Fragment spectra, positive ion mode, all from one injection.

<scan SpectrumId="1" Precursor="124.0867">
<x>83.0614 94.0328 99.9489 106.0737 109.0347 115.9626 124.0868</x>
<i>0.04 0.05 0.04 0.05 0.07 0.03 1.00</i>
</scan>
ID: Composition C6H10N3+; not identified further. This scan alone may not settle the call. Eluted at 364 s.

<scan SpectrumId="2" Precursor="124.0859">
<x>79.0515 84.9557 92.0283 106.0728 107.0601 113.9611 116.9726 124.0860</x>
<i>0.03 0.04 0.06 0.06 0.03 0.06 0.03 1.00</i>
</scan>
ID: Ion formula probably C6H10N3+. This scan alone may not settle the call. Eluted at 365 s.

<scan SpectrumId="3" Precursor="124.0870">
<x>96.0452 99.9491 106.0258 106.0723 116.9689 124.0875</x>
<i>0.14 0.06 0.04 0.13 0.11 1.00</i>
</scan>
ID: Ion formula probably C6H10N3+. Eluted at 366 s.

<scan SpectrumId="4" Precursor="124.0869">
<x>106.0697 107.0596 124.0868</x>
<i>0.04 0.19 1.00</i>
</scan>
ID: C6H10N3+; most likely C6H9N3 as [M+H]+. No structure assigned. This scan alone may not settle the call. (p = 0.87). Eluted at 368 s.
Assigned peaks: 107.0596 C6H7N2+ loss of NH3 | 124.0868 precursor
Possible structures for C6H9N3 [M+H]+ (probability): 2-amino-4,6-dimethylpyrimidine, Cc1cc(C)nc(N)n1, p=34% | benzene-1,3,5-triamine, Nc1cc(N)cc(N)c1, p=11% | 2,5-dimethylpyrimidin-4-amine, Cc1ncc(C)c(N)n1, p=6% | not listed, p=49%

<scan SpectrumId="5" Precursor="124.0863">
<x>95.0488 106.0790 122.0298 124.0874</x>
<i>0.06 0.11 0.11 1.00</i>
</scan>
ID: Composition C6H10N3+; not identified further. This scan alone may not settle the call. Eluted at 369 s.

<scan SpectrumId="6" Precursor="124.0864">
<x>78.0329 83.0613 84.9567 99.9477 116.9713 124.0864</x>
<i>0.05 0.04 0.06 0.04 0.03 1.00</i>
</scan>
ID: Composition C6H10N3+; not identified further. This scan alone may not settle the call. Eluted at 370 s.

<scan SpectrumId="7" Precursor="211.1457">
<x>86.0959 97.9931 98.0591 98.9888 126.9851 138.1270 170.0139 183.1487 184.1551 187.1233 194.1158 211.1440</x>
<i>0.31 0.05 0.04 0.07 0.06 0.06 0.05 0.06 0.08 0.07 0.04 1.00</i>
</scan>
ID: Tentatively Cyclo(proline-leucine), CC(C)CC1NC(=O)C2CCCN2C1=O or a related isomer (C11H18N2O2, [M+H]+). Likely class: Carboxylic acids and derivatives. This scan alone may not settle the call. (p = 0.57). Eluted at 376 s.
Assigned peaks: 86.0959 C5H12N+ | 98.0591 C5H8NO+ | 138.1270 C9H16N+ loss of C2H3NO2 | 183.1487 C10H19N2O+ loss of CO | 194.1158 C11H16NO2+ loss of NH3 | 211.1440 precursor
Possible structures for C11H18N2O2 [M+H]+ (probability): Cyclo(proline-leucine), CC(C)CC1NC(=O)C2CCCN2C1=O, p=26% | CCCCC1NC(=O)C2CCCN2C1=O, p=4% | not listed, p=70%

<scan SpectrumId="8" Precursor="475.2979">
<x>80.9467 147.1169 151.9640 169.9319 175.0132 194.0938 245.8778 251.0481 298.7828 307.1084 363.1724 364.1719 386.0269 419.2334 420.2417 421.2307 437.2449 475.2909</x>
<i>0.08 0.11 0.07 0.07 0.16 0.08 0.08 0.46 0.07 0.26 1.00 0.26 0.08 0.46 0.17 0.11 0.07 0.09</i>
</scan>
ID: Ion formula probably C28H44O4P+. Likely class: Organic phosphoric acids and derivatives. (p = 0.54). Eluted at 388 s.
Assigned peaks: 147.1169 C11H15+ | 307.1084 C16H20O4P+ | 363.1724 C20H28O4P+ | 419.2334 C24H36O4P+ loss of C4H8 | 420.2417 C24H37O4P+• | 475.2909 precursor
Possible structures for C28H43O4P [M+H]+ (probability): CC(C)(C)CC(C)(C)c1ccc(OP(=O)(O)Oc2ccc(C(C)(C)CC(C)(C)C)cc2)cc1, p=20% | bis(2,4-ditert-butylphenyl) hydrogen phosphate, CC(C)(C)c1ccc(OP(=O)(O)Oc2ccc(C(C)(C)C)cc2C(C)(C)C)c(C(C)(C)C)c1, p=5% | bis(4-octylphenyl) hydrogen phosphate, CCCCCCCCc1ccc(OP(=O)(O)Oc2ccc(CCCCCCCC)cc2)cc1, p=5% | 2-hexyldecyl diphenyl phosphate, CCCCCCCCC(CCCCCC)COP(=O)(Oc1ccccc1)Oc1ccccc1, p=4% | not listed, p=66%

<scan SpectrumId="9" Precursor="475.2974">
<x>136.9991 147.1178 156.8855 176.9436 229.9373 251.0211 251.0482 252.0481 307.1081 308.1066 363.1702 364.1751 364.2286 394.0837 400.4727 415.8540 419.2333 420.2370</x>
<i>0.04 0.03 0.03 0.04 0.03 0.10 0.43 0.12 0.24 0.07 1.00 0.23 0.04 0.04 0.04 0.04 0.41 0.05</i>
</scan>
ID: C28H44O4P+; most likely C28H43O4P as [M+H]+. No structure assigned. Likely class: Organic phosphoric acids and derivatives. (p = 0.87). Eluted at 389 s.
Assigned peaks: 136.9991 C3H6O4P+ | 307.1081 C16H20O4P+ | 363.1702 C20H28O4P+ | 419.2333 C24H36O4P+ loss of C4H8
Possible structures for C28H43O4P [M+H]+ (probability): bis(2,4-ditert-butylphenyl) hydrogen phosphate, CC(C)(C)c1ccc(OP(=O)(O)Oc2ccc(C(C)(C)C)cc2C(C)(C)C)c(C(C)(C)C)c1, p=30% | bis(2,6-ditert-butylphenyl) hydrogen phosphate, CC(C)(C)c1cccc(C(C)(C)C)c1OP(=O)(O)Oc1c(C(C)(C)C)cccc1C(C)(C)C, p=7% | CC(C)(C)CC(C)(C)c1ccc(OP(=O)(O)Oc2ccc(C(C)(C)CC(C)(C)C)cc2)cc1, p=4% | bis(3,5-ditert-butylphenyl) hydrogen phosphate, CC(C)(C)c1cc(OP(=O)(O)Oc2cc(C(C)(C)C)cc(C(C)(C)C)c2)cc(C(C)(C)C)c1, p=3% | not listed, p=56%

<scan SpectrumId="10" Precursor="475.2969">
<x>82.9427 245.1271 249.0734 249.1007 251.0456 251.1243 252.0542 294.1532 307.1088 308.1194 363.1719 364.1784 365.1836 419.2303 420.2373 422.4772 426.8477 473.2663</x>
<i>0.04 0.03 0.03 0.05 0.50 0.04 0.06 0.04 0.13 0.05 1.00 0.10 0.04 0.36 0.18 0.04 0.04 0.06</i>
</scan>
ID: C28H44O4P+; most likely C28H43O4P as [M+H]+. No structure assigned. Likely class: Organic phosphoric acids and derivatives. (p = 0.80). Eluted at 390 s.
Assigned peaks: 251.0456 C12H12O4P+ | 307.1088 C16H20O4P+ | 363.1719 C20H28O4P+ | 419.2303 C24H36O4P+ loss of C4H8
Possible structures for C28H43O4P [M+H]+ (probability): CC(C)(C)CC(C)(C)c1ccc(OP(=O)(O)Oc2ccc(C(C)(C)CC(C)(C)C)cc2)cc1, p=34% | bis(4-tert-butylphenyl) 2-ethylhexyl phosphate, CCCCC(CC)COP(=O)(Oc1ccc(C(C)(C)C)cc1)Oc1ccc(C(C)(C)C)cc1, p=16% | bis(2,4-ditert-butylphenyl) hydrogen phosphate, CC(C)(C)c1ccc(OP(=O)(O)Oc2ccc(C(C)(C)C)cc2C(C)(C)C)c(C(C)(C)C)c1, p=4% | not listed, p=46%

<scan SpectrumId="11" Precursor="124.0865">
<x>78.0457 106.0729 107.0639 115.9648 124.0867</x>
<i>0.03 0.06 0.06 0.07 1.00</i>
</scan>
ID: Ion formula probably C6H10N3+. Eluted at 402 s.

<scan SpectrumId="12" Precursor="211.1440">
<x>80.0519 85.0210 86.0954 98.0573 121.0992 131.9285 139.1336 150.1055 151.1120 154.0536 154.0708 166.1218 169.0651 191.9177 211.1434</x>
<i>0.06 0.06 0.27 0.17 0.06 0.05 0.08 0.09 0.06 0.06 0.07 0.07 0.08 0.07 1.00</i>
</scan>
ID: C11H19N2O2+; most likely C11H18N2O2 as [M+H]+. No structure assigned. Eluted at 407 s.

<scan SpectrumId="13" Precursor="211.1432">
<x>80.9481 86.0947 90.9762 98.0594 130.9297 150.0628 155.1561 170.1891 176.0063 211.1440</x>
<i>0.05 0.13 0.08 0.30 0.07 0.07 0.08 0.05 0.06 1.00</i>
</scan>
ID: Ion formula probably C11H19N2O2+. Eluted at 408 s.

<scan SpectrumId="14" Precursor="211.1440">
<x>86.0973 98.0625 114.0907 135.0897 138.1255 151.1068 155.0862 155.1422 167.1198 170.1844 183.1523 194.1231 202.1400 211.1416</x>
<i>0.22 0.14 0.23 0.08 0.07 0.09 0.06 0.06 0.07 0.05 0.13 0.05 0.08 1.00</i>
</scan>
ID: Fragments with one fitting formula: 86.0973 C5H12N+. Often a marker: 86.0973 (leucine or isoleucine immonium); isomers are possible. Eluted at 409 s.

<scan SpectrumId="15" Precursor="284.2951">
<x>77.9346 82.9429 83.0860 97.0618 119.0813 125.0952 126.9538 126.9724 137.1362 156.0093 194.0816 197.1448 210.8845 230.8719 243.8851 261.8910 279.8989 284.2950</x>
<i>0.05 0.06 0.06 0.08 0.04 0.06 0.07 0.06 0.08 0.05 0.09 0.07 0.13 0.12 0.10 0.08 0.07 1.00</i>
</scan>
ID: Ion formula probably C18H38NO+. Eluted at 418 s.

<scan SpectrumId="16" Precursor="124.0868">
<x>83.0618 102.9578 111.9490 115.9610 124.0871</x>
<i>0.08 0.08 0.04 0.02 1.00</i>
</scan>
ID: Ion formula probably C6H10N3+. This scan alone may not settle the call. Eluted at 433 s.

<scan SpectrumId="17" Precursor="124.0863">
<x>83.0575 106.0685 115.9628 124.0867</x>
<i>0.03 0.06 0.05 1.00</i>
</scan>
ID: Composition C6H10N3+; not identified further. This scan alone may not settle the call. Eluted at 434 s.

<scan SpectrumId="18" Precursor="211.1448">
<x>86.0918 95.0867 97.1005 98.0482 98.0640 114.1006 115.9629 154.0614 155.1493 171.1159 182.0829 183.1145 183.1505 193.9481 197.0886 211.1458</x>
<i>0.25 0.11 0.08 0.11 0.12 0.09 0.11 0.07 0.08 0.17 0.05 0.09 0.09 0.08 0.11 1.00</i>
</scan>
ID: Losses from the precursor: CO to 183.1505. Fragments with one fitting formula: 97.1005 C7H13+. Eluted at 440 s.

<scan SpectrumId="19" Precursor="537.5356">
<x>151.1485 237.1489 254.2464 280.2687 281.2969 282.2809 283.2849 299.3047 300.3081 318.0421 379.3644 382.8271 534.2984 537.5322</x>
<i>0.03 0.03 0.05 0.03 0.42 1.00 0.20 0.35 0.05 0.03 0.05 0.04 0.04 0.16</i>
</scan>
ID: Composition C34H69N2O2+; not identified further. This scan alone may not settle the call. Eluted at 443 s.

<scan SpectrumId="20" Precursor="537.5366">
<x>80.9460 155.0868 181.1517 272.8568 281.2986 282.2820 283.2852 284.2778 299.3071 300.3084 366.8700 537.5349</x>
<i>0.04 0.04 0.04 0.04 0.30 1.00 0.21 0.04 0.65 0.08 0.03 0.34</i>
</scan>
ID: Composition C34H69N2O2+; not identified further. This scan alone may not settle the call. Much of the strong signal is not assigned to this ion. Eluted at 443 s.

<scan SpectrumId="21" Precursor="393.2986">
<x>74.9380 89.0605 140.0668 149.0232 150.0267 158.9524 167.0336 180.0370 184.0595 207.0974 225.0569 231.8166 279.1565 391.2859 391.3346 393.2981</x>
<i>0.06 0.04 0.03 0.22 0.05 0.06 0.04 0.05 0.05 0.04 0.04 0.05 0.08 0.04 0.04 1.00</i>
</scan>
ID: Ion formula probably C22H42NaO4+. This scan alone may not settle the call. Eluted at 455 s.

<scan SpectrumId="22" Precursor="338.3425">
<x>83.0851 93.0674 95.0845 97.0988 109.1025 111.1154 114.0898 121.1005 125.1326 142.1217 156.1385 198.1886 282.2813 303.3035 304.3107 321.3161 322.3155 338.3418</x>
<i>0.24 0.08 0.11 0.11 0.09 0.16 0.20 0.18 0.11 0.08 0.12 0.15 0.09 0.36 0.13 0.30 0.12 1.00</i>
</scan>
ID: A weak lead: FA 22:1 amide, C22H43NO, [M+H]+. (p = 0.60). Eluted at 465 s.
Assigned peaks: 83.0851 C6H11+ | 95.0845 C7H11+ | 111.1154 C8H15+ | 114.0898 C6H12NO+ | 121.1005 C9H13+ | 125.1326 C9H17+ | 142.1217 C8H16NO+ | 156.1385 C9H18NO+ | 303.3035 C22H39+ loss of H2O + NH3 | 321.3161 C22H41O+ loss of NH3 | 338.3418 precursor

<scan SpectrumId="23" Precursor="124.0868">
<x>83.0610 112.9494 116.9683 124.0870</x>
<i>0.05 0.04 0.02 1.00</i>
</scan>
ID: Composition C6H10N3+; not identified further. Eluted at 467 s.

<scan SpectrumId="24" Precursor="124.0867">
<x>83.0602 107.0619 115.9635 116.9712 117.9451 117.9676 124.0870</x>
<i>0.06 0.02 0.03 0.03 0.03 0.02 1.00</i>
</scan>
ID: Composition C6H10N3+; not identified further. This scan alone may not settle the call. Eluted at 468 s.

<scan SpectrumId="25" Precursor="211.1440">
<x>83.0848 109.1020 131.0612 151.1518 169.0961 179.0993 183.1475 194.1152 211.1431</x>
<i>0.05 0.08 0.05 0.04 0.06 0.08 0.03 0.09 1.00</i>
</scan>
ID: C11H19N2O2+; most likely C11H18N2O2 as [M+H]+. No structure assigned. (p = 0.92). Eluted at 470 s.
Assigned peaks: 83.0848 C6H11+ | 109.1020 C8H13+ | 131.0612 C8H7N2+ loss of C3H12O2 | 169.0961 C8H13N2O2+ loss of C3H6 | 183.1475 C10H19N2O+ loss of CO | 211.1431 precursor
Possible structures for C11H18N2O2 [M+H]+ (probability): 5-hex-2-en-2-yl-5-methyl-1,3-diazinane-2,4-dione, CCCC=C(C)C1(C)CNC(=O)NC1=O, p=6% | 5-ethyl-5-pent-2-en-2-yl-1,3-diazinane-2,4-dione, CCC=C(C)C1(CC)CNC(=O)NC1=O, p=4% | 7,7,9-trimethyl-1,3-diazaspiro[4.5]decane-2,4-dione, CC1CC(C)(C)CC2(C1)NC(=O)NC2=O, p=3% | not listed, p=87%

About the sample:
Instrument: maXis
Method: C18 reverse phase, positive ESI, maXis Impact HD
Run type: blank
Dataset: HMP cultures full set
Tags: bacteria, cultures, gut
Repository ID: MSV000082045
